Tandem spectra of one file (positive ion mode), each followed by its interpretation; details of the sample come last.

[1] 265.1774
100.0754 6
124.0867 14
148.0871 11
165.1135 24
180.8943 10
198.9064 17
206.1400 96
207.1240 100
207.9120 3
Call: Fragments with one fitting formula: 165.1135 C8H13N4+, 148.0871 C8H10N3+, 124.0867 C6H10N3+, 100.0754 C5H10NO+. Candidate ion formulas, none certain: C12H21N6O+ (79% of fragment height). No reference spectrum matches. Retention time: 1.7 min.

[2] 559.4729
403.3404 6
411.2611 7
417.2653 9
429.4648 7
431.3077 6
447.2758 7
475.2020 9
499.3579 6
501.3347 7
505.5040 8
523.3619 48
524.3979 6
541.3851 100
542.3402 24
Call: Composition C36H63O4+; not identified further. A better scan would help confirm this. Much of the strong signal is not assigned to this ion. Retention time: 10.8 min.

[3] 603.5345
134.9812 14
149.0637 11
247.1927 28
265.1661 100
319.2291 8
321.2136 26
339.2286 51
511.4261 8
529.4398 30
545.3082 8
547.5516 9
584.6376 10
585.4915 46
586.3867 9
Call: Tentative composition C39H71O4+. Much of the strong signal is not assigned to this ion. Retention time: 26.0 min.

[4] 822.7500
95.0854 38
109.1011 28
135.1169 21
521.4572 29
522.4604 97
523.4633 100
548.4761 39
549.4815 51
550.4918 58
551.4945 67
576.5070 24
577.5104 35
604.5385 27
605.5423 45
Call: Fragments with one fitting formula: 135.1169 C10H15+, 109.1011 C8H13+, 95.0854 C7H11+. No formula scored well. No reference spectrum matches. Retention time: 27.0 min.

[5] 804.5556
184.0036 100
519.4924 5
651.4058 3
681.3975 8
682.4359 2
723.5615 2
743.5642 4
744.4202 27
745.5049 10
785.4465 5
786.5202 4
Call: A weak lead: PC 38:7, C46H78NO8P, [M+H]+. A better scan would help confirm this. Retention time: 16.3 min.

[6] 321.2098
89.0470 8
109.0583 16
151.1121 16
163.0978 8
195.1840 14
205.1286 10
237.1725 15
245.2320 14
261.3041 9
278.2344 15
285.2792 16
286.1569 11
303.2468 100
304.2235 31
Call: Fragments with one fitting formula: 163.0978 C8H11N4+. No formula scored well. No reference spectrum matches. Retention time: 9.4 min.

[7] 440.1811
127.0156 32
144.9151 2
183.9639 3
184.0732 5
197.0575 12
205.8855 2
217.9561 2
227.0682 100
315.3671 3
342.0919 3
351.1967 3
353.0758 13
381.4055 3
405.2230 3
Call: Candidate ion formulas, none certain: C19H32NNaO7P+ (71% of fragment height). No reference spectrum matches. Retention time: 2.4 min.

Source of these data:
Source: Homo sapiens
MS platform: LTQ Velos ETD
Study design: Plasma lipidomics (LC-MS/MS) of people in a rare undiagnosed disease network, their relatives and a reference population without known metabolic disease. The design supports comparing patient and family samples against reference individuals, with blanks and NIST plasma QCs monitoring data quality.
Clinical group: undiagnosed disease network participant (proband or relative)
Material: blood plasma
Method: LC-MS/MS lipidomics positive mode
Title: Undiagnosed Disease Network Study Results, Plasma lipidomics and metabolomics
